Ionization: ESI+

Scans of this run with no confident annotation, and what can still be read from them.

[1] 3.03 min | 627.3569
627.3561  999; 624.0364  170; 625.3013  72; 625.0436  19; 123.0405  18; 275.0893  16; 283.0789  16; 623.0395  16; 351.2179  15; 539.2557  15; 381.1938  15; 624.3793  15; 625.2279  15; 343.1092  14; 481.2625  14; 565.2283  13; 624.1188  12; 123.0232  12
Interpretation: Ion formula probably C27H56NaO14+. This ion alone may not settle the call.

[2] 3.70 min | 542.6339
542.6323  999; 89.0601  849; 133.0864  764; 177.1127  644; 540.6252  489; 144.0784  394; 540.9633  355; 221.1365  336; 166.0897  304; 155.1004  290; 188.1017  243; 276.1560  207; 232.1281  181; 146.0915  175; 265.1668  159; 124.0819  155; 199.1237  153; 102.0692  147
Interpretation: Low-mass fragments fit 133.0864 C6H13O3+, 89.0601 C4H9O2+. Often a marker: 133.0864 (polyethylene glycol unit), 89.0601 (polyethylene glycol unit); isomers are possible.

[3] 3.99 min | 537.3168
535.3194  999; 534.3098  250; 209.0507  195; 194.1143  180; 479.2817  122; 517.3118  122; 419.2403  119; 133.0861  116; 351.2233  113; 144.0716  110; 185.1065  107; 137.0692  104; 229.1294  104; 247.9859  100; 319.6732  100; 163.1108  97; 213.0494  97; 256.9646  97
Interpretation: Losses from the precursor: HF to 517.3118. Low-mass fragments fit 133.0861 C6H13O3+.

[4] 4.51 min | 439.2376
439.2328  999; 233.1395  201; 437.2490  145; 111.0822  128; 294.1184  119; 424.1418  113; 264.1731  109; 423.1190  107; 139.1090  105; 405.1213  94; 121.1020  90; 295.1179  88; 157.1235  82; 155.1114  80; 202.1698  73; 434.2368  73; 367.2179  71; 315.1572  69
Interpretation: Low-mass fragments fit 121.1020 C9H13+.

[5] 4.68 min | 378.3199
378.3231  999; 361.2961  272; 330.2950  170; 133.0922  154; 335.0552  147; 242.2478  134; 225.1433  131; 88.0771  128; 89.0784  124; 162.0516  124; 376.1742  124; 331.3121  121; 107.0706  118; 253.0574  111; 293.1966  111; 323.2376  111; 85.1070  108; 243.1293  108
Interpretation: Low-mass fragments fit 107.0706 C4H11O3+.

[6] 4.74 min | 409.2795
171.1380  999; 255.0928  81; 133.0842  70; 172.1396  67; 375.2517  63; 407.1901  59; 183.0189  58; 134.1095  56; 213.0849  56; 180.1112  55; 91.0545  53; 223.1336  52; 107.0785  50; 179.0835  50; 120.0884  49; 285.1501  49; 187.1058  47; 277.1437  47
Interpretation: Ion formula probably C20H41O8+. (p = 0.70).
Ranked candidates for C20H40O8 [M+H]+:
  CCCCC(CC)C(=O)OCCOCCOCCOCCOCCOCCO, p=14%
  CCCCCCCC(=O)OCCOCCOCCOCCOCCOCCO, p=9%
  CCCCCCCC(=O)OCCOCCOCCOCCOC(O)CCCO, p=7%
  something else, p=70%
Fragment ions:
  91.0545 C7H7+
  171.1380 C10H19O2+
  223.1336 C13H19O3+

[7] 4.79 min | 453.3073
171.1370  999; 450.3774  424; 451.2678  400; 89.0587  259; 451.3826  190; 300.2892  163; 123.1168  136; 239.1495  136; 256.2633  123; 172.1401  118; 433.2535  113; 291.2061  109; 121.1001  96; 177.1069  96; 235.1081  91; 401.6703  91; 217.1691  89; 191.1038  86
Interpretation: Low-mass fragments fit 123.1168 C9H15+.

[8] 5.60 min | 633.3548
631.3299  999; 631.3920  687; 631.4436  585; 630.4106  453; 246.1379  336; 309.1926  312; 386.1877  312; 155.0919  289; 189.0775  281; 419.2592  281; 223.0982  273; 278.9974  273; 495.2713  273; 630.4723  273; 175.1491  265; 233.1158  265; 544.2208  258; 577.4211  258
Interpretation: No annotation.

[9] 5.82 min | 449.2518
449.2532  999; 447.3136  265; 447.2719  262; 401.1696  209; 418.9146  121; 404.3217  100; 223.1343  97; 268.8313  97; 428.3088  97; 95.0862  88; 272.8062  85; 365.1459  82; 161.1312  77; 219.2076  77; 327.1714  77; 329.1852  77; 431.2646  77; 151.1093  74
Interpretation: Low-mass fragments fit 95.0862 C7H11+.

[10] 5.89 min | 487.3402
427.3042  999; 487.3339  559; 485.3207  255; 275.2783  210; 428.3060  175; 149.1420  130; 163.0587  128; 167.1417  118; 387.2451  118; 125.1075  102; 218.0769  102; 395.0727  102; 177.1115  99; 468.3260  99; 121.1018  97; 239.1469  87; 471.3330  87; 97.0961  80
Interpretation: Low-mass fragments fit 125.1075 C7H13N2+, 121.1018 C9H13+.

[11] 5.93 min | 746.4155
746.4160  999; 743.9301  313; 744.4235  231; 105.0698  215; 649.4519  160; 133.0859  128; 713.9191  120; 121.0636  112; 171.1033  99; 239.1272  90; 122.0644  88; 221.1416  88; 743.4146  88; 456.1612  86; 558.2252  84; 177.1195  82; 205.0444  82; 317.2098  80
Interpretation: Low-mass fragments fit 133.0859 C6H13O3+, 105.0698 C8H9+. Often a marker: 133.0859 (polyethylene glycol unit); isomers are possible.

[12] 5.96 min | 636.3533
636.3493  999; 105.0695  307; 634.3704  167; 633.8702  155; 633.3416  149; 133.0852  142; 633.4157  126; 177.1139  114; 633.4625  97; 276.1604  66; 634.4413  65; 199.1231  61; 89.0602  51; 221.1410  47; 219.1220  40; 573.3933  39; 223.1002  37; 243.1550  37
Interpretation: Low-mass fragments fit 105.0695 C8H9+, 89.0602 C4H9O2+. Often a marker: 89.0602 (polyethylene glycol unit); isomers are possible.

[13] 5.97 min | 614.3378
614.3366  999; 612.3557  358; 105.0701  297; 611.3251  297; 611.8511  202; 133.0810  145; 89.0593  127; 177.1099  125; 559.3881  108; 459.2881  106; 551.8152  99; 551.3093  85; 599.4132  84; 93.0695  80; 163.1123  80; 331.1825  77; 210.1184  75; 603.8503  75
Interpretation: Low-mass fragments fit 163.1123 C11H15O+, 105.0701 C8H9+, 93.0695 C7H9+, 89.0593 C4H9O2+. Often a marker: 89.0593 (polyethylene glycol unit); isomers are possible.

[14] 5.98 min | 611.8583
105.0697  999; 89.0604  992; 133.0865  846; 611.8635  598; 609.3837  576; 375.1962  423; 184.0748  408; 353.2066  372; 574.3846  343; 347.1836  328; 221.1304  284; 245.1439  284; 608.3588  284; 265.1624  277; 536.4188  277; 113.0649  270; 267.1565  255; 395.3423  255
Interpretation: Low-mass fragments fit 133.0865 C6H13O3+, 105.0697 C8H9+, 89.0604 C4H9O2+. Often a marker: 133.0865 (polyethylene glycol unit), 89.0604 (polyethylene glycol unit); isomers are possible.

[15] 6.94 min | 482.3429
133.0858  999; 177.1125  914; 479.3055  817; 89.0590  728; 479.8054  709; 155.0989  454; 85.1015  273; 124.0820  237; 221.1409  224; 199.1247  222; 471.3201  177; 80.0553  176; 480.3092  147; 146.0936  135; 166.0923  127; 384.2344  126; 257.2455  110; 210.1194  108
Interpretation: Low-mass fragments fit 133.0858 C6H13O3+, 89.0590 C4H9O2+, 85.1015 C6H13+. Often a marker: 133.0858 (polyethylene glycol unit), 89.0590 (polyethylene glycol unit); isomers are possible.

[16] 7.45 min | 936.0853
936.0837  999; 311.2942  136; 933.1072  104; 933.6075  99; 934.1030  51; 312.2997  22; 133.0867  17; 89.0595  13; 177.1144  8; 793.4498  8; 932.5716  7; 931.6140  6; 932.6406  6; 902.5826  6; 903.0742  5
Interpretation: Low-mass fragments fit 133.0867 C6H13O3+, 89.0595 C4H9O2+.

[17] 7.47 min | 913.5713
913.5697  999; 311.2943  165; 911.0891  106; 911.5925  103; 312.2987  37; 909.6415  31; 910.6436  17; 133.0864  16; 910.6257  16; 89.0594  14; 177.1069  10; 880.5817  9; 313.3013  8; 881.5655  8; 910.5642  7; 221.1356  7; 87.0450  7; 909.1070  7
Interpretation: Low-mass fragments fit 133.0864 C6H13O3+, 89.0594 C4H9O2+.

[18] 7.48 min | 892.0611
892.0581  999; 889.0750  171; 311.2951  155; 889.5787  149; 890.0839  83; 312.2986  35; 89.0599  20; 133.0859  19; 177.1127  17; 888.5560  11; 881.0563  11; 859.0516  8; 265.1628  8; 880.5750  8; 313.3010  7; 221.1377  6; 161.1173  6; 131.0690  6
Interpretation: Low-mass fragments fit 133.0859 C6H13O3+, 89.0599 C4H9O2+.

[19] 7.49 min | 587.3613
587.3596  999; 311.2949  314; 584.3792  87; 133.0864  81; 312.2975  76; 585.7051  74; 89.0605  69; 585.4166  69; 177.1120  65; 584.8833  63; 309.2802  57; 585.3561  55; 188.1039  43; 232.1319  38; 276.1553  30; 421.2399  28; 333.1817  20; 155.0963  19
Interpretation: Low-mass fragments fit 133.0864 C6H13O3+, 89.0605 C4H9O2+. Often a marker: 133.0864 (polyethylene glycol unit), 89.0605 (polyethylene glycol unit); isomers are possible.

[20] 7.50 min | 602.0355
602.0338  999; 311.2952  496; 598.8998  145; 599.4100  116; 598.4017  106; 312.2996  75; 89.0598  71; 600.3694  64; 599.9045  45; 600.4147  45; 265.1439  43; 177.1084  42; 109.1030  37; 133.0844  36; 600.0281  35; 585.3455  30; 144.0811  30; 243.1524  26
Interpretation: Low-mass fragments fit 144.0811 C10H10N+, 89.0598 C4H9O2+.

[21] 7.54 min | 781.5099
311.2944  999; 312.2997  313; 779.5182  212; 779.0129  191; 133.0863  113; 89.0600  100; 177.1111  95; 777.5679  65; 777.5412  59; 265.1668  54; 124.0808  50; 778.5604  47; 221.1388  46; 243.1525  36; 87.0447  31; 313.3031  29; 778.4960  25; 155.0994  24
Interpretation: Low-mass fragments fit 133.0863 C6H13O3+, 89.0600 C4H9O2+.

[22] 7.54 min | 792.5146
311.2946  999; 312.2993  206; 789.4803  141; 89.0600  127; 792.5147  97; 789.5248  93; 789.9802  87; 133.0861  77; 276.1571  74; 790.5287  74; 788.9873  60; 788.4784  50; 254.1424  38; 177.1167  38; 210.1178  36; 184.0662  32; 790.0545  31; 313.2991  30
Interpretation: Low-mass fragments fit 133.0861 C6H13O3+, 89.0600 C4H9O2+.

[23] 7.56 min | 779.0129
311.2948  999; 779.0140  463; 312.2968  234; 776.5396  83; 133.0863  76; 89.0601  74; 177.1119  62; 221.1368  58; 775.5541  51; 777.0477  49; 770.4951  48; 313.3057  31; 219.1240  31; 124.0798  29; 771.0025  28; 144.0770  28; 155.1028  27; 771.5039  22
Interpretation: Low-mass fragments fit 133.0863 C6H13O3+, 89.0601 C4H9O2+.

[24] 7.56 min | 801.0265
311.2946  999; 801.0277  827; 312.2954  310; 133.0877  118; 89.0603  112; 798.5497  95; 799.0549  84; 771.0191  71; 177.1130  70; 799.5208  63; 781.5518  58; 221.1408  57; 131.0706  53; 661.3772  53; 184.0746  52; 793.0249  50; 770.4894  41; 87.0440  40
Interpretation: Low-mass fragments fit 131.0706 C6H11O3+, 89.0603 C4H9O2+.

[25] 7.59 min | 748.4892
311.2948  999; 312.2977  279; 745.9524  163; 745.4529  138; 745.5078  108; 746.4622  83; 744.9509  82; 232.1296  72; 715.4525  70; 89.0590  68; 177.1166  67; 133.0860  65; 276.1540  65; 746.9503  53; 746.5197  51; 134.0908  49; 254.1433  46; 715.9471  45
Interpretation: Low-mass fragments fit 133.0860 C6H13O3+, 89.0590 C4H9O2+.
